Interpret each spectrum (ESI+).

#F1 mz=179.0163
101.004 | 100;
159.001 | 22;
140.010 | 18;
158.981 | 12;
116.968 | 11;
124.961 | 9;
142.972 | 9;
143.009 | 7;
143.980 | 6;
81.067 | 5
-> Best ion formula, uncertain: C4H12NaO2S2+. This scan alone may not settle the call. Retention time: 0.6 min.
Peaks: m/z 101.004 C2H6NaOS+ loss of C2H6OS

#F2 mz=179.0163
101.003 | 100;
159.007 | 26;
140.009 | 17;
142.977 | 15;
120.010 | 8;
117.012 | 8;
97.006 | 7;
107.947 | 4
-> Best ion formula, uncertain: C4H12NaO2S2+. This scan alone may not settle the call. Retention time: 0.9 min.
Peaks: m/z 101.003 C2H6NaOS+ loss of C2H6OS

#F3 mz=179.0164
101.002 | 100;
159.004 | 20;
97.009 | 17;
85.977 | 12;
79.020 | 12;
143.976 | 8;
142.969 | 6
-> Best ion formula, uncertain: C4H12NaO2S2+. This scan alone may not settle the call. Retention time: 1.1 min.
Peaks: m/z 101.002 C2H6NaOS+ loss of C2H6OS; m/z 79.020 C2H7OS+ loss of C2H5NaOS

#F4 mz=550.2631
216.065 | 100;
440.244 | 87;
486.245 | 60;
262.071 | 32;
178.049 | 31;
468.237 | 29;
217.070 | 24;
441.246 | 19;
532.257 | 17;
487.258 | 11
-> Best ion formula, uncertain: C28H40NO10+. Retention time: 2.6 min.
Peaks: m/z 532.257 C28H38NO9+ loss of H2O; m/z 486.245 C27H36NO7+ loss of CH2O2 + H2O; m/z 468.237 C27H34NO6+ loss of CH6O4; m/z 262.071 C13H12NO5+; m/z 216.065 C12H10NO3+; m/z 178.049 C9H8NO3+

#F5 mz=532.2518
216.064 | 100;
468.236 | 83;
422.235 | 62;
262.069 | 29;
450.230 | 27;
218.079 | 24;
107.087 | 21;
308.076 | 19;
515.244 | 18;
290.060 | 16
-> Likely formula C28H37NO9 ([M+H]+, ion C28H38NO9+). Retention time: 2.7 min.
Peaks: m/z 468.236 C27H34NO6+ loss of CH2O2 + H2O; m/z 450.230 C27H32NO5+ loss of CH6O4; m/z 308.076 C14H14NO7+; m/z 218.079 C12H12NO3+; m/z 216.064 C12H10NO3+

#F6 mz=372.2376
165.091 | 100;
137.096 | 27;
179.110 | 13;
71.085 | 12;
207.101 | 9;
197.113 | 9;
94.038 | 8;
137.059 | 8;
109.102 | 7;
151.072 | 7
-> Best ion formula, uncertain: C19H34NO6+. Retention time: 4.0 min.
Peaks: m/z 165.091 C10H13O2+; m/z 137.096 C9H13O+; m/z 137.059 C8H9O2+; m/z 109.102 C8H13+; m/z 71.085 C5H11+

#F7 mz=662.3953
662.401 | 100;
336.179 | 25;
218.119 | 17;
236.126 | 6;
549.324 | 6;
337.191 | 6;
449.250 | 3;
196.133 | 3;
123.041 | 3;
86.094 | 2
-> [M+Na]+ of C33H57N3O9, probably Enniatin B, CC(C)C1OC(=O)C(C(C)C)N(C)C(=O)C(C(C)C)OC(=O)C(C(C)C)N(C)C(=O)C(C(C)C)OC(=O)C(C(C)C)N(C)C1=O. Retention time: 4.3 min.
Peaks: m/z 662.401 C33H57N3NaO9+ (precursor); m/z 218.119 C13H16NO2+
Possible structures for C33H57N3O9 [M+Na]+ (probability): Enniatin B, CC(C)C1OC(=O)C(C(C)C)N(C)C(=O)C(C(C)C)OC(=O)C(C(C)C)N(C)C(=O)C(C(C)C)OC(=O)C(C(C)C)N(C)C1=O: 80%; CCCC1OC(=O)C(C(C)C)N(C)C(=O)C(CCC)OC(=O)C(C(C)C)N(C)C(=O)C(CCC)OC(=O)C(C(C)C)N(C)C1=O: 4%; CCC(C)C1OC(=O)C(C(C)C)N(C)C(=O)C(C(C)C)OC(=O)C(C(C)C)N(C)C(=O)C(C(C)C)OC(=O)C(C(C)C)NC1=O: 3%; other: 13%

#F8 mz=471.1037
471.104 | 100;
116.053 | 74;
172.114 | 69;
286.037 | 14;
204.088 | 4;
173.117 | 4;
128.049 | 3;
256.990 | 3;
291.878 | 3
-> Likely aluminium adduct ion: AlC17H25O12Na+. Retention time: 5.3 min.

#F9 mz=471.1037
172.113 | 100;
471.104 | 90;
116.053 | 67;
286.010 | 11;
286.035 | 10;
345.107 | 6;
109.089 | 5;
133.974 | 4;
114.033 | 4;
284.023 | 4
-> Likely aluminium adduct ion: AlC17H25O12Na+. Retention time: 5.9 min.

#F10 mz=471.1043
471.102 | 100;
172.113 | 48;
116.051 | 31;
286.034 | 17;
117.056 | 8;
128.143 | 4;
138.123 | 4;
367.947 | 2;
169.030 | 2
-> Likely aluminium adduct ion: AlC17H25O12Na+. Retention time: 5.9 min.

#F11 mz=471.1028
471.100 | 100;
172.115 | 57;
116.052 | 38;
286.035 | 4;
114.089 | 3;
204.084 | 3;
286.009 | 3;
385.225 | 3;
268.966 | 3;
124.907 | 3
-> Likely aluminium adduct ion: AlC17H25O12Na+. Retention time: 6.1 min.

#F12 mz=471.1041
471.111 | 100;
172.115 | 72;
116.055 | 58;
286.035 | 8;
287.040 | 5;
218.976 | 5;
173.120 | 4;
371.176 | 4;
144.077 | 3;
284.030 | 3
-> Likely aluminium adduct ion: AlC17H25O12Na+. Retention time: 6.4 min.

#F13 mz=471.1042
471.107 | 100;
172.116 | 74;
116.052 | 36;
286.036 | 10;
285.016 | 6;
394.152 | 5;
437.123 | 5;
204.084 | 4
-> Likely aluminium adduct ion: AlC17H25O12Na+. Retention time: 6.7 min.

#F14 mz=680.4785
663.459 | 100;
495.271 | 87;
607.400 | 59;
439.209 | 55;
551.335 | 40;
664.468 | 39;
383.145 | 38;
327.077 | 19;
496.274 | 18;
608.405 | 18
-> [M+NH4]+ of C42H63O4P, probably Tris(2,4-di-tert-butylphenyl)phosphate, CC(C)(C)c1ccc(OP(=O)(Oc2ccc(C(C)(C)C)cc2C(C)(C)C)Oc2ccc(C(C)(C)C)cc2C(C)(C)C)c(C(C)(C)C)c1. Class: Organic phosphoric acids and derivatives. Retention time: 6.9 min.
Peaks: m/z 663.459 C42H64O4P+ loss of NH3; m/z 551.335 C34H48O4P+; m/z 495.271 C30H40O4P+
Possible structures for C42H63O4P [M+NH4]+ (probability): Tris(2,4-di-tert-butylphenyl)phosphate, CC(C)(C)c1ccc(OP(=O)(Oc2ccc(C(C)(C)C)cc2C(C)(C)C)Oc2ccc(C(C)(C)C)cc2C(C)(C)C)c(C(C)(C)C)c1: 83%; other: 17%

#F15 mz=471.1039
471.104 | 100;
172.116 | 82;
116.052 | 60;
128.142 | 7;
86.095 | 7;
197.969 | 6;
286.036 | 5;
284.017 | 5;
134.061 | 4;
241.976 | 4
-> Likely aluminium adduct ion: AlC17H25O12Na+. Retention time: 7.2 min.

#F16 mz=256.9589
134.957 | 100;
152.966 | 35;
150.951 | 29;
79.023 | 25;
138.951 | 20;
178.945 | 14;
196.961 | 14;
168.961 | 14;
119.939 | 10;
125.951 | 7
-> Reads as inorganic or metal-containing ion. Retention time: 8.0 min.

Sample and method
Acquired on: Maxis II HD Bruker q-TOF
Sample: material: [5-acetyloxy-3-(hydroxymethyl)-2-oxo-6-propan-2-ylcyclohex-3-en-1-yl] 3-methylpentanoate; run type: standard
Project: NIH NGC Natural Products 2406 Standards analyzed by untargeted LC-MS/MS in positive ionization mode - part 1
Repository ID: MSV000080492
